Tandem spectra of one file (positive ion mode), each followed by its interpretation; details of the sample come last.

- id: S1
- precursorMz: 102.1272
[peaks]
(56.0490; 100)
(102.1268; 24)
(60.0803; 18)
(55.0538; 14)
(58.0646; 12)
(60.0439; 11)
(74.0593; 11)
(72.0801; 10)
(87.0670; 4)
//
C6H16N+; most likely C6H15N as [M+H]+. No structure assigned. Retention 1015 s.

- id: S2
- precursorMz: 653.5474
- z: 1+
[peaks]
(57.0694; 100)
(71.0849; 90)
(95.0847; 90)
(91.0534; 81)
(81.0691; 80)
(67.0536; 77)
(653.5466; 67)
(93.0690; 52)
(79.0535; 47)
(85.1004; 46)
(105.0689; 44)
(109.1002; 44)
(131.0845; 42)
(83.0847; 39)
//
C43H73O4+; most likely C43H74O5 as [M+H-H2O]+. No structure assigned. Class: Glycerolipids. Retention 1015 s.
Annotated peaks: 57.0694 C4H9+; 67.0536 C5H7+; 71.0849 C5H11+; 79.0535 C6H7+; 81.0691 C6H9+; 83.0847 C6H11+; 85.1004 C6H13+; 91.0534 C7H7+; 93.0690 C7H9+; 95.0847 C7H11+; 105.0689 C8H9+; 109.1002 C8H13+; 131.0845 C10H11+; 653.5466 C43H73O4+ (precursor)

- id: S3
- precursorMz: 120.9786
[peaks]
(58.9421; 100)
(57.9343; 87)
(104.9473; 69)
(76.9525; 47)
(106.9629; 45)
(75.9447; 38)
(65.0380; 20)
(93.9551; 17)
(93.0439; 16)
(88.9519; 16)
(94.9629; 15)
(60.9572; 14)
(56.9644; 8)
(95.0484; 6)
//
Likely inorganic or metal-containing ion. Retention 1011 s.

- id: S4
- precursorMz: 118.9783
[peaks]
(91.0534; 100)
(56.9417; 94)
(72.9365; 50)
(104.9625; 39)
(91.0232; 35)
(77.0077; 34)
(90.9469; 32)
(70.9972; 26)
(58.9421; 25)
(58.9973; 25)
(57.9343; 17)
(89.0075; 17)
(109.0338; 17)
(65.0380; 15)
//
Probably not a sample metabolite as such: iron adduct ion, FeC2H7O2+. Retention 1016 s.

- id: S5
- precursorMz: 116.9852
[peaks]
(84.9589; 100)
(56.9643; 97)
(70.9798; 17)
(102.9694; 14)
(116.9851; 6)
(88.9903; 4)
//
Likely inorganic or metal-containing ion. Retention 1006 s.

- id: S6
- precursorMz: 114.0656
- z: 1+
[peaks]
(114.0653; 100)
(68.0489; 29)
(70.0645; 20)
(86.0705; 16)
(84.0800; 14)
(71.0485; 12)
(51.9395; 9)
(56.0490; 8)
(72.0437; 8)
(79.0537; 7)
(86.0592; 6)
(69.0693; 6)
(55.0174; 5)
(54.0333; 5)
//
C4H8N3O+; most likely C4H7N3O as [M+H]+. No structure assigned. Retention 1010 s.

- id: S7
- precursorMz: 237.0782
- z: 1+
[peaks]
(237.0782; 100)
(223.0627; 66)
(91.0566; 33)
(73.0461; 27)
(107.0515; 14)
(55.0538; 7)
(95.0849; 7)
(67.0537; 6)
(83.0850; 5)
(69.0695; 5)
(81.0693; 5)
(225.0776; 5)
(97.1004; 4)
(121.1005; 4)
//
Likely siloxane background ion. Retention 1014 s.

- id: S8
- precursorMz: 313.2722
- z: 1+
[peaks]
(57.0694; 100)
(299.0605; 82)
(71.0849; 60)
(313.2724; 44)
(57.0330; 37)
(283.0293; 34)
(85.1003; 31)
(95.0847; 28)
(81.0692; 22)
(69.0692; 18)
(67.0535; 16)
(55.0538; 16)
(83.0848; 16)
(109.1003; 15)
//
Tentatively the lipid MG 16:0 (C19H38O4, [M+H-H2O]+). Retention 1005 s.
Annotated peaks: 55.0538 C4H7+; 57.0330 C3H5O+; 57.0694 C4H9+; 67.0535 C5H7+; 69.0692 C5H9+; 71.0849 C5H11+; 81.0692 C6H9+; 83.0848 C6H11+; 85.1003 C6H13+; 95.0847 C7H11+; 109.1003 C8H13+; 313.2724 C19H37O3+ (precursor)

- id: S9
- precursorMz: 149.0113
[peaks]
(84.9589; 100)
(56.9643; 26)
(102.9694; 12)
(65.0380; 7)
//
Probably not a sample metabolite as such: calcium adduct ion, CaC3H9O4+. Retention 1013 s.

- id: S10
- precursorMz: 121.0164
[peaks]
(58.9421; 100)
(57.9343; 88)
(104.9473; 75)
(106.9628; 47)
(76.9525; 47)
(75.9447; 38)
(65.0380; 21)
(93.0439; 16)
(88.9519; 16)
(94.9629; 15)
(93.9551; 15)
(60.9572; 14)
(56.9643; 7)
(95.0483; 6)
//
Likely inorganic or metal-containing ion. Retention 1006 s.

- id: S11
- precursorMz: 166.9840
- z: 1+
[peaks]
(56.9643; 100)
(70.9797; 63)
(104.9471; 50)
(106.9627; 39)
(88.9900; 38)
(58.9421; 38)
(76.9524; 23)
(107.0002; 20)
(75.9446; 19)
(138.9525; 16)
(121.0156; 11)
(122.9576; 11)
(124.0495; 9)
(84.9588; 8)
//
Likely inorganic or metal-containing ion. Retention 1012 s.

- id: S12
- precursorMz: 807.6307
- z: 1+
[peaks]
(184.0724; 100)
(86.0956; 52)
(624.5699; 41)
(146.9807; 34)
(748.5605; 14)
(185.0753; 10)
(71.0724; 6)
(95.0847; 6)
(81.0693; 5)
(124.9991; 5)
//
Best ion formula, uncertain: C45H89N2NaO6P+. Retention 1003 s.
Annotated peaks: 81.0693 C6H9+; 86.0956 C5H12N+; 95.0847 C7H11+; 146.9807 C2H5NaO4P+

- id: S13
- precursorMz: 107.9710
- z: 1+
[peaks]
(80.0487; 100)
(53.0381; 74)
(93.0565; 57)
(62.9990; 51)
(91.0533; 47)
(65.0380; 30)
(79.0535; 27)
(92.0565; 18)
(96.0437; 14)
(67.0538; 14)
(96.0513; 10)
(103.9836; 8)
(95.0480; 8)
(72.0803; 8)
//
No formula scored well. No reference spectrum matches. Retention 1009 s.

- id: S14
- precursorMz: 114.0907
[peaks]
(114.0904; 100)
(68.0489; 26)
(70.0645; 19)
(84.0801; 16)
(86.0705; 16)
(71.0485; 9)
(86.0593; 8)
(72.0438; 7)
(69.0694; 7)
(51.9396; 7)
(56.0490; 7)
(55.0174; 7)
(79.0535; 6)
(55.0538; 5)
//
C6H12NO+; most likely C6H11NO as [M+H]+. No structure assigned. Retention 1016 s.
Chance of each structure for C6H11NO [M+H]+: 0.33 Caprolactam, OC1=NCCCCC1; 0.05 2-imino-4-methylpentanal, CC(C)CC(=N)C=O; 0.05 2-iminohexanal, CCCCC(=N)C=O; 0.57 not listed
Annotated peaks: 55.0174 C3H3O+ loss of C3H9N; 55.0538 C4H7+ loss of C2H5NO; 56.0490 C3H6N+ loss of C3H6O; 68.0489 C4H6N+ loss of C2H6O; 69.0694 C5H9+ loss of CH3NO; 70.0645 C4H8N+ loss of C2H4O; 71.0485 C4H7O+ loss of C2H5N; 72.0438 C3H6NO+ loss of C3H6; 79.0535 C6H7+ loss of H2O + NH3; 84.0801 C5H10N+ loss of CH2O; 86.0593 C4H8NO+ loss of C2H4; 114.0904 C6H12NO+ (precursor)

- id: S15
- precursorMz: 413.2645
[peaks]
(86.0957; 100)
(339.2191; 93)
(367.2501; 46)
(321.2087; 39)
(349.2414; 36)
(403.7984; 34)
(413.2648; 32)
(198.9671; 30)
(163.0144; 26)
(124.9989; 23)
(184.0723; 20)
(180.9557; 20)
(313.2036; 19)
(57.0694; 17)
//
Fragments with one fitting formula: 86.0957 C5H12N+, 57.0694 C4H9+. No formula scored well. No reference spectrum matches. Retention 1016 s.

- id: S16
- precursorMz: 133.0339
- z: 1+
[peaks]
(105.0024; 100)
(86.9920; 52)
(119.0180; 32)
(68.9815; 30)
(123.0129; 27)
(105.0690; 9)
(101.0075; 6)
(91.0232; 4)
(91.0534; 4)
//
Probably not a sample metabolite as such: magnesium adduct ion, MgC3H9O4+. Retention 1008 s.

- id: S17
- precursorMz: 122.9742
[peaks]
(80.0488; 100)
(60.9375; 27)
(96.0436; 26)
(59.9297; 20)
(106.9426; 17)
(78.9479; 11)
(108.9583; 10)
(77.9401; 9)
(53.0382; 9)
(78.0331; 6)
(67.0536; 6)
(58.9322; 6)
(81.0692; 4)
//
No formula scored well. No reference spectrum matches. Retention 1015 s.

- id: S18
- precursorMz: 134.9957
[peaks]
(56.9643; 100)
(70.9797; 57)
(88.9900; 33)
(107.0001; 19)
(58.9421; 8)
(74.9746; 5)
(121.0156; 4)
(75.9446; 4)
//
Probably not a sample metabolite as such: calcium adduct ion, CaC2H7O4+. Retention 1014 s.

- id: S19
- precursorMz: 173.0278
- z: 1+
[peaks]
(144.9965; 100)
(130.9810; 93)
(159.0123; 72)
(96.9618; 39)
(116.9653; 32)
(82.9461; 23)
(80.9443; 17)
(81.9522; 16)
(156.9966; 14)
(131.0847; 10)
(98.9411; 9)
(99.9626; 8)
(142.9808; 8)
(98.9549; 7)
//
Likely inorganic or metal-containing ion. A better scan would help confirm this. Retention 1005 s.

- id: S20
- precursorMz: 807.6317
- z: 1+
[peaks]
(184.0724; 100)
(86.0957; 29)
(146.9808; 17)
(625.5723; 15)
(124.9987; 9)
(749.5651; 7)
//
Best ion formula, uncertain: C45H89N2NaO6P+. A better scan would help confirm this. Retention 1008 s.
Annotated peaks: 86.0957 C5H12N+; 146.9808 C2H5NaO4P+

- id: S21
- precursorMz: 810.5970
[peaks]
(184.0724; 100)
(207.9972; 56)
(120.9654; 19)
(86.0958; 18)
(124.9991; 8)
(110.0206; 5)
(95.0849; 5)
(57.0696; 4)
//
C46H85NO8P+; most likely C46H84NO8P as [M+H]+. No structure assigned. Class: Glycerophospholipids. Retention 1008 s.
Annotated peaks: 57.0696 C4H9+; 86.0958 C5H12N+; 95.0849 C7H11+; 124.9991 C2H6O4P+; 184.0724 C5H15NO4P+

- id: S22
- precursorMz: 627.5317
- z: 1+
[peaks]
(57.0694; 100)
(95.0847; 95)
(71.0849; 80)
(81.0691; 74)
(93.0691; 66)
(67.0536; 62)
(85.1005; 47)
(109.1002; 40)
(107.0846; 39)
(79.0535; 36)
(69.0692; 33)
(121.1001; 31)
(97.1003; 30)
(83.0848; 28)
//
Best ion formula, uncertain: C41H71O4+. Retention 1006 s.
Annotated peaks: 57.0694 C4H9+; 67.0536 C5H7+; 69.0692 C5H9+; 71.0849 C5H11+; 79.0535 C6H7+; 81.0691 C6H9+; 83.0848 C6H11+; 85.1005 C6H13+; 93.0691 C7H9+; 95.0847 C7H11+; 97.1003 C7H13+; 107.0846 C8H11+; 109.1002 C8H13+; 121.1001 C9H13+

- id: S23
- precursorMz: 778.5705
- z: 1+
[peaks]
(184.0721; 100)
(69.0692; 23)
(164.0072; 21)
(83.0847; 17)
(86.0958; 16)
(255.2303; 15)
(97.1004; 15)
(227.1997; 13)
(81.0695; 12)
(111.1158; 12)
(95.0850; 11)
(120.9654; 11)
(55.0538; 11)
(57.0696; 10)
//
Best ion formula, uncertain: C45H81NO7P+. Class: Glycerophospholipids. Retention 1006 s.
Annotated peaks: 55.0538 C4H7+; 57.0696 C4H9+; 69.0692 C5H9+; 81.0695 C6H9+; 83.0847 C6H11+; 86.0958 C5H12N+; 95.0850 C7H11+; 97.1004 C7H13+; 111.1158 C8H15+; 184.0721 C5H15NO4P+; 227.1997 C14H27O2+; 255.2303 C16H31O2+

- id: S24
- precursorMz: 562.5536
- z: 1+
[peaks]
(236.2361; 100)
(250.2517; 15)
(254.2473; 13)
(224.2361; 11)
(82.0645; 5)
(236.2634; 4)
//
Likely the lipid Cer 37:1;O2 (C37H73NO3, [M+H-H2O]+). Retention 1013 s.
Annotated peaks: 82.0645 C5H8N+; 224.2361 C15H30N+; 236.2361 C16H30N+; 250.2517 C17H32N+

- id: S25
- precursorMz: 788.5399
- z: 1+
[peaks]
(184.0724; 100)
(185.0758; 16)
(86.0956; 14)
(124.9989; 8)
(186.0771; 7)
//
Likely the lipid PS 36:2 (C42H78NO10P, [M+H]+). Retention 1010 s.
Annotated peaks: 86.0956 C5H12N+; 124.9989 C2H6O4P+; 184.0724 C5H15NO4P+

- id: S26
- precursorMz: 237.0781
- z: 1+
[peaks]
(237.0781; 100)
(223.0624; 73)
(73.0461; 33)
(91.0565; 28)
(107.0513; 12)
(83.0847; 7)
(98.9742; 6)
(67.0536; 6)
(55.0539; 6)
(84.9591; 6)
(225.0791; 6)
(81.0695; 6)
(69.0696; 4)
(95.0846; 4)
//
Likely siloxane background ion. Retention 1002 s.

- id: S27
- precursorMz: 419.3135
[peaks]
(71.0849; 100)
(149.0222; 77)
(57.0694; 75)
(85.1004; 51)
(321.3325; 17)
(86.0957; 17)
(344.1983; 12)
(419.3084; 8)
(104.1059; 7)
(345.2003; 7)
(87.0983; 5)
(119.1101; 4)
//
Fragments with one fitting formula: 104.1059 C5H14NO+, 86.0957 C5H12N+, 85.1004 C6H13+, 71.0849 C5H11+, 57.0694 C4H9+. No formula scored well. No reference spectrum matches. Retention 1011 s.

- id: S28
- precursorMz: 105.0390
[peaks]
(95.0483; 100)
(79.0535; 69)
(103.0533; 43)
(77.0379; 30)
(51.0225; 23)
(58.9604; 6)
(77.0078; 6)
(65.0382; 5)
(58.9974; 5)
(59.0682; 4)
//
No formula scored well. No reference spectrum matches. Retention 1004 s.

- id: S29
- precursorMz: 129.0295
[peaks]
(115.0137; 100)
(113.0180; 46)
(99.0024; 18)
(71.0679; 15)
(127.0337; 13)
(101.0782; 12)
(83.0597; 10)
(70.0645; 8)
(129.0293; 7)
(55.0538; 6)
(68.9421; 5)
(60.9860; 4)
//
Probably not a sample metabolite as such: magnesium adduct ion, MgC6H5N2+. Retention 1007 s.

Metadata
Instrument: Orbitrap Fusion Lumos
Run type: blank
Method: C18 HSS T3, positive mode
Data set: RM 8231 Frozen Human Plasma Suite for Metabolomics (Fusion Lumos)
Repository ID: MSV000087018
